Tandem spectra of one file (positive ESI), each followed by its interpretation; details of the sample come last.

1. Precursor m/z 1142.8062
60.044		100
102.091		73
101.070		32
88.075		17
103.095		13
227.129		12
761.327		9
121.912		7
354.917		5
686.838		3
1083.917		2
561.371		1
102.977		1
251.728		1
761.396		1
Low-mass fragments fit 101.070 C4H9N2O+, 88.075 C4H10NO+, 60.044 C2H6NO+. No confident formula. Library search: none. It comes off at 7.4 min.

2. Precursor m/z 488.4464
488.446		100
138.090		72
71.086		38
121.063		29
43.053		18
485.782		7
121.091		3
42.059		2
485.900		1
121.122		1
[M+H]+ of C32H57NO2; a weak lead is N-Tetracosanoyltyramine, CCCCCCCCCCCCCCCCCCCCCCCC(=O)NCCc1ccc(O)cc1 or something close to it. It comes off at 7.4 min.
Peak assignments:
- 488.446 C32H58NO2+ (precursor)
- 138.090 C8H12NO+
- 121.063 C8H9O+
- 71.086 C5H11+
- 43.053 C3H7+
Possible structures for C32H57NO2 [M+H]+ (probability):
- N-Tetracosanoyltyramine, CCCCCCCCCCCCCCCCCCCCCCCC(=O)NCCc1ccc(O)cc1, p=58%
- other, p=42%

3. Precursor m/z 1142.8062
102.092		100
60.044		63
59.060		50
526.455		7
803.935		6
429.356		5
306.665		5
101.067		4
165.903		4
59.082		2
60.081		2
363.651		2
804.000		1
Low-mass fragments fit 102.092 C5H12NO+, 60.044 C2H6NO+, 59.060 C2H7N2+. No confident formula. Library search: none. It comes off at 7.4 min.

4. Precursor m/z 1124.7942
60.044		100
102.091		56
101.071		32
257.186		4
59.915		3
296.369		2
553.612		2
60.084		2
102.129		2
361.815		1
Low-mass fragments fit 101.071 C4H9N2O+, 60.044 C2H6NO+. No confident formula. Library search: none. It comes off at 7.4 min.

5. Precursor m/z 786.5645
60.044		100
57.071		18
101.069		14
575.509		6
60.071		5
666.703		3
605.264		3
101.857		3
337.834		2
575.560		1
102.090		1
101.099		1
Low-mass fragments fit 101.069 C4H9N2O+, 60.044 C2H6NO+. No confident formula. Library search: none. It comes off at 7.4 min.

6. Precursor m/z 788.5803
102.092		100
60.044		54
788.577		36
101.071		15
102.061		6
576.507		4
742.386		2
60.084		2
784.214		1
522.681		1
Low-mass fragments fit 102.092 C5H12NO+, 101.071 C4H9N2O+, 60.044 C2H6NO+. No confident formula. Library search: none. It comes off at 7.4 min.

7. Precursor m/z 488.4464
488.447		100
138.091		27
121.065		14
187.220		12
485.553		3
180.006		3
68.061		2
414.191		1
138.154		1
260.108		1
[M+H]+ of C32H57NO2; a weak lead is N-Tetracosanoyltyramine, CCCCCCCCCCCCCCCCCCCCCCCC(=O)NCCc1ccc(O)cc1 or something close to it. Likely class: Phenols. It comes off at 7.4 min.
Peak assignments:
- 488.447 C32H58NO2+ (precursor)
- 138.091 C8H12NO+
- 121.065 C8H9O+
Possible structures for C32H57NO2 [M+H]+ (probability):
- N-Tetracosanoyltyramine, CCCCCCCCCCCCCCCCCCCCCCCC(=O)NCCc1ccc(O)cc1, p=58%
- other, p=42%

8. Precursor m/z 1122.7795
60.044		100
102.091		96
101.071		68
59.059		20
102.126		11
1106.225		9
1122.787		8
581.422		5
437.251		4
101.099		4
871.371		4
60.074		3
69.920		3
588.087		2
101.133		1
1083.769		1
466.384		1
Low-mass fragments fit 102.091 C5H12NO+, 101.071 C4H9N2O+, 60.044 C2H6NO+, 59.059 C2H7N2+. No confident formula. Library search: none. It comes off at 7.4 min.

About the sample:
Sample origin: Thapsia garganica
Preparation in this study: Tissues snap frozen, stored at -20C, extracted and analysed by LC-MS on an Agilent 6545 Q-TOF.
Project: Thapsia Chemical Defense
